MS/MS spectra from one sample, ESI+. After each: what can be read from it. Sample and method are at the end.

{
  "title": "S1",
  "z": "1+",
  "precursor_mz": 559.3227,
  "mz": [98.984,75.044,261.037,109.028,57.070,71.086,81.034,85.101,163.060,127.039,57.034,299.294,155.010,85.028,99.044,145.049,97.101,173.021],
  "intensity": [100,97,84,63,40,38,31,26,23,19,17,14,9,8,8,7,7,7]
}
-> Tentatively the lipid LPI O-16:0 (C25H51O11P, [M+H]+). tR 253 s.

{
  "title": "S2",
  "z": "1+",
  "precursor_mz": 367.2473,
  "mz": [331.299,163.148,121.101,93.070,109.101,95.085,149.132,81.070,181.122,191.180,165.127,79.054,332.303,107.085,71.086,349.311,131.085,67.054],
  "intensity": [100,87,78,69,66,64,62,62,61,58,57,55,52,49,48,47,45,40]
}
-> Ion formula C21H35O5+; adduct and structure open. tR 254 s.

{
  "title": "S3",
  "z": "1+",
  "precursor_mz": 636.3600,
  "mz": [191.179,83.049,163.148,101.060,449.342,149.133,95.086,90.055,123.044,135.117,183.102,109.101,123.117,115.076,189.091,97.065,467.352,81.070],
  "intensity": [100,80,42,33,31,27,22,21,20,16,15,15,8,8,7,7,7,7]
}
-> Ion formula probably C30H54NO13+. A better scan would help confirm this. tR 255 s.

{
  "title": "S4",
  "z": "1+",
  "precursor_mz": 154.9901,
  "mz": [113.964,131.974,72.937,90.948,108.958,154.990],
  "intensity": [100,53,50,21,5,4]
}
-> Reads as inorganic or metal-containing ion. tR 255 s.

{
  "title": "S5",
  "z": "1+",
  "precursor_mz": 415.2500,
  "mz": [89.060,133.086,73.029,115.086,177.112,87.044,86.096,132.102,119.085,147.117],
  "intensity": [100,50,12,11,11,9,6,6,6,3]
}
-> Fragments with one fitting formula: 133.086 C6H13O3+, 115.086 C5H11N2O+, 89.060 C4H9O2+, 87.044 C4H7O2+, 73.029 C3H5O2+. tR 257 s.

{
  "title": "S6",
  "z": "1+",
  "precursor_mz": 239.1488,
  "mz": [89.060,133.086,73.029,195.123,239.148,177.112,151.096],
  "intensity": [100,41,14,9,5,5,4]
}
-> [M+H]+ of C10H22O6, probably pentaethylene glycol, OCCOCCOCCOCCOCCO. Class: Organooxygen compounds. tR 257 s.
Ranked candidates for C10H22O6 [M+H]+: 0.88 pentaethylene glycol, OCCOCCOCCOCCOCCO; 0.12 other

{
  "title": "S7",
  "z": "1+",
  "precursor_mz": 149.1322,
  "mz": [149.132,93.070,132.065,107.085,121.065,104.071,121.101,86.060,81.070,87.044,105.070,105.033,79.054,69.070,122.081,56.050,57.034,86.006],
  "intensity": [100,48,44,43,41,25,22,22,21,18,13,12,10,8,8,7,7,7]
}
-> Neutral losses: C2H4 to 121.101, C3H6 to 107.085, C4H8 to 93.070, C5H8 to 81.070. Main product ions: 121.101 C9H13+, 107.085 C8H11+, 93.070 C7H9+, 81.070 C6H9+. Ion formula C11H17+; adduct and structure open. tR 258 s.

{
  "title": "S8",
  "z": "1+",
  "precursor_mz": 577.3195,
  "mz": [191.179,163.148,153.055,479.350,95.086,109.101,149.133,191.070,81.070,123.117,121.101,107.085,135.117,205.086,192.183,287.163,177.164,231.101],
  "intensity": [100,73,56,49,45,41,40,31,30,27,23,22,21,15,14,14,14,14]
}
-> Formula candidates: C32H51O5P2+ (93% of fragment height); C26H50NaO12+ (90% of fragment height). Assuming C32H51O5P2+: main product ions: 191.179 C14H23+, 163.148 C12H19+. tR 258 s.

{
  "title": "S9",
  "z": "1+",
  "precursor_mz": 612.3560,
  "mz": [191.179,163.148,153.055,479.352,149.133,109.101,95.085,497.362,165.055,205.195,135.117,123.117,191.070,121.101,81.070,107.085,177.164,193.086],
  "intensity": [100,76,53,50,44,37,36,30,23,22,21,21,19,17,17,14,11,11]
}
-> Ion formula probably C32H54NO8S+. Another ion of the same compound would help confirm this. tR 258 s.

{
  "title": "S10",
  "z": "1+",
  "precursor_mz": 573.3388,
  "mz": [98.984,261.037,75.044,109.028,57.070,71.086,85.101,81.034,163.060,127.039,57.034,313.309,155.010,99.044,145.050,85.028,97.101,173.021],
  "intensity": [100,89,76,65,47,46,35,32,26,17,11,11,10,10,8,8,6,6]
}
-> Tentatively the lipid LPI O-17:0 (C26H53O11P, [M+H]+). tR 260 s.

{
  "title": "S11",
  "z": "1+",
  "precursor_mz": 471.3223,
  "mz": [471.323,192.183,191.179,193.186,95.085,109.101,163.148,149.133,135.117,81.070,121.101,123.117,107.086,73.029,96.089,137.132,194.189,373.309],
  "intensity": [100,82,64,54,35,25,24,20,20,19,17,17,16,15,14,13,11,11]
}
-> Fragments with one fitting formula: 163.148 C12H19+, 149.133 C11H17+, 135.117 C10H15+, 109.101 C8H13+, 95.085 C7H11+. tR 261 s.

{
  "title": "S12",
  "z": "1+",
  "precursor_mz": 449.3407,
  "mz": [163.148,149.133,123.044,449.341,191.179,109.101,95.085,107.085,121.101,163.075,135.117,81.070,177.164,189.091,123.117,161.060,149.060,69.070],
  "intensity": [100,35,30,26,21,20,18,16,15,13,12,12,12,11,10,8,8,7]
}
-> Assigned ions: 191.179 C14H23+, 163.148 C12H19+, 149.133 C11H17+, 123.044 C7H7O2+. Ion formula probably C31H45O2+. Class: Prenol lipids. tR 262 s.

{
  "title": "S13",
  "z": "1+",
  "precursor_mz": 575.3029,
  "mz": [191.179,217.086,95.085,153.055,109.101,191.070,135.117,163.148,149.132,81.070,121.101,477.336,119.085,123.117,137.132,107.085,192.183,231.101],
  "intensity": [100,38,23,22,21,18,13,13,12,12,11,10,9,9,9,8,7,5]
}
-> Fragments with one fitting formula: 163.148 C12H19+, 153.055 C8H9O3+, 135.117 C10H15+, 109.101 C8H13+, 95.085 C7H11+. Formula candidates: C32H47O7S+ (97% of fragment height); C26H48NaO12+ (92% of fragment height); C28H47O12+ (92% of fragment height). The first would be C32H46O7S as [M+H]+. tR 262 s.

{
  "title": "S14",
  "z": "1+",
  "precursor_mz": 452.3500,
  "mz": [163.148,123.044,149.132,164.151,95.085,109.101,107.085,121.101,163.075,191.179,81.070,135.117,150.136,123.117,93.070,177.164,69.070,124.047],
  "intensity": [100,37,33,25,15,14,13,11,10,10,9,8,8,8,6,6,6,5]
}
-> Ion formula probably C30H46NO2+. Another ion of the same compound would help confirm this. tR 264 s.

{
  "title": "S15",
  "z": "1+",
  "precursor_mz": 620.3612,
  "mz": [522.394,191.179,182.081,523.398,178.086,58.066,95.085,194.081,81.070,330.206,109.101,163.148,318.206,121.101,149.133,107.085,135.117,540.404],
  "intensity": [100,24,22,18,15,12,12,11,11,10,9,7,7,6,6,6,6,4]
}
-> Fragments with one fitting formula: 163.148 C12H19+, 109.101 C8H13+, 95.085 C7H11+, 81.070 C6H9+, 58.066 C3H8N+. tR 265 s.

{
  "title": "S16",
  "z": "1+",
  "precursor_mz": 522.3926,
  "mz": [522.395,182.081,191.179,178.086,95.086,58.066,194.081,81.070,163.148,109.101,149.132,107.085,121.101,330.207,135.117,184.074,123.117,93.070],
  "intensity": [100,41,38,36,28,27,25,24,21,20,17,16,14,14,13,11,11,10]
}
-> Fragments with one fitting formula: 163.148 C12H19+, 109.101 C8H13+, 95.086 C7H11+, 81.070 C6H9+, 58.066 C3H8N+. Formula candidates: C34H52NO3+ (96% of fragment height); C27H57NO6P+ (96% of fragment height). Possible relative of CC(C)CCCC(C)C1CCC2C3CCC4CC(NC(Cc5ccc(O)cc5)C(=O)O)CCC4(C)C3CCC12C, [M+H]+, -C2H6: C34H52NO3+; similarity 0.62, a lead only. tR 266 s.

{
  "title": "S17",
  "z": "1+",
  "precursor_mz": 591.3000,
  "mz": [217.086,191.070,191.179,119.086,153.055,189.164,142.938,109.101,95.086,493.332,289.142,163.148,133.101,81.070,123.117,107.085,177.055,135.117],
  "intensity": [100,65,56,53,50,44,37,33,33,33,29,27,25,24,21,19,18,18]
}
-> Formula candidates: C28H47O13+ (90% of fragment height). Assuming C28H47O13+: main product ions: 217.086 C13H13O3+, 191.179 C14H23+, 191.070 C11H11O3+, 119.086 C9H11+. tR 266 s.

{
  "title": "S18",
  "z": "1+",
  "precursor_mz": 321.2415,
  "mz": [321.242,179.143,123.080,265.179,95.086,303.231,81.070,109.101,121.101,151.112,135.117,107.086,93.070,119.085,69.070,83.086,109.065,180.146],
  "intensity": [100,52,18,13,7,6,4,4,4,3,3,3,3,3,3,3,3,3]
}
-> Neutral losses: H2O to 303.231, C4H8 to 265.179. Main product ions: 265.179 C16H25O3+, 179.143 C12H19O+, 123.080 C8H11O+, 95.086 C7H11+. Tentatively the lipid FA 20:4;O (C20H32O3, [M+H]+). tR 266 s.

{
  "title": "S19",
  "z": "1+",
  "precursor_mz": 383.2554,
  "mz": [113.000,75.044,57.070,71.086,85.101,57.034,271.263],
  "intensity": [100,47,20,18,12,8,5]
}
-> Fragments with one fitting formula: 85.101 C6H13+, 75.044 C3H7O2+, 71.086 C5H11+, 57.070 C4H9+, 57.034 C3H5O+. Formula candidates: C18H40O6P+ (100% of fragment height); C23H36NaO3+ (100% of fragment height). The first would be C18H39O6P as [M+H]+. tR 267 s.

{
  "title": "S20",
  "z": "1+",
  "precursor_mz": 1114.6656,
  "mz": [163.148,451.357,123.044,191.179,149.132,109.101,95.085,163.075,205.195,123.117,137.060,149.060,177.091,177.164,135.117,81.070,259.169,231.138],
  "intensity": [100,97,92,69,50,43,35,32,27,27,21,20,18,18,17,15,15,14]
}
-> Ion C62H100NO12S2+, likely [2M+NH4]+ of C31H48O6S; structure open. Another ion of the same compound would help confirm this. tR 267 s.

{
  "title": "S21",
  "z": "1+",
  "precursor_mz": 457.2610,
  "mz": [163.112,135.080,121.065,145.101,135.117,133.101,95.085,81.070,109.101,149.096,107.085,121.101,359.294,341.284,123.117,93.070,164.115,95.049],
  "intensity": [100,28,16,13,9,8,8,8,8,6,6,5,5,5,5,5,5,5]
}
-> Fragments with one fitting formula: 163.112 C11H15O+, 145.101 C11H13+, 135.117 C10H15+, 135.080 C9H11O+, 121.065 C8H9O+. Formula candidates: C24H41O6S+ (93% of fragment height). tR 267 s.

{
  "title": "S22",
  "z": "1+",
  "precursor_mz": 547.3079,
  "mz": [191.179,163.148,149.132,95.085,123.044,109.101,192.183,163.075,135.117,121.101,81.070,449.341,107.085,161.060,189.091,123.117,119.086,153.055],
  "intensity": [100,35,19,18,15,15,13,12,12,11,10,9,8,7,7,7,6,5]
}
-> Ion C31H47O6S+, likely [M+H]+ of C31H46O6S; structure open. Class: Prenol lipids. tR 268 s.
Ranked candidates for C31H46O6S [M+H]+: 0.08 CC(=CCc1cc(O)ccc1O)CCCC(=COS(=O)(=O)O)CCC1C(C)=CCC2C(C)(C)CCCC12C; 0.03 C=C1CCC2C(C)(C)CCCC2(C)C1CC(OS(=O)(=O)O)=C(C)CCCC(C)=CCc1cc(O)ccc1O; 0.89 other

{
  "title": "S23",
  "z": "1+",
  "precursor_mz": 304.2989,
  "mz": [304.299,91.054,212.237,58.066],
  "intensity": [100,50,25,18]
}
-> Likely Benzododecinium, CCCCCCCCCCCC[N+](C)(C)Cc1ccccc1 or a close isomer (C21H38N, [M]+). Class: Benzene and substituted derivatives. tR 268 s.
Ranked candidates for C21H38N [M]+: 0.70 Benzododecinium, CCCCCCCCCCCC[N+](C)(C)Cc1ccccc1; 0.30 other

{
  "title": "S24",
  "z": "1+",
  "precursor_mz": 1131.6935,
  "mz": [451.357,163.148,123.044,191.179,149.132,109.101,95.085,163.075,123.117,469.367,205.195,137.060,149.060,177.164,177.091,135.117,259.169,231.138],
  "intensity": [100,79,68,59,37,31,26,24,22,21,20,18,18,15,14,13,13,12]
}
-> Fragments with one fitting formula: 163.148 C12H19+, 149.132 C11H17+, 123.044 C7H7O2+, 109.101 C8H13+, 95.085 C7H11+. tR 269 s.

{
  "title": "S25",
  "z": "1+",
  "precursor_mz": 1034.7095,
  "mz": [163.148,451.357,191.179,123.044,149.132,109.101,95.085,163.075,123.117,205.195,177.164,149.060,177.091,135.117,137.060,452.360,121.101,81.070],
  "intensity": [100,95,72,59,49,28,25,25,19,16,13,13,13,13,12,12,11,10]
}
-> Ion formula probably C58H100NO14+. tR 269 s.

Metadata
Source given for the study: environmental samples
Mass spectrometer: Q Exactive
Study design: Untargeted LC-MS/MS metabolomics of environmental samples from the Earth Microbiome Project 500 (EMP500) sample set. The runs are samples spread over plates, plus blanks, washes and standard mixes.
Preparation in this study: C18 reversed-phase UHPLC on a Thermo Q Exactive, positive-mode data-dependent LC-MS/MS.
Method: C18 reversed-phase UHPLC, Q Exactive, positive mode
Project: EMP 500 Metabolomics
Tags: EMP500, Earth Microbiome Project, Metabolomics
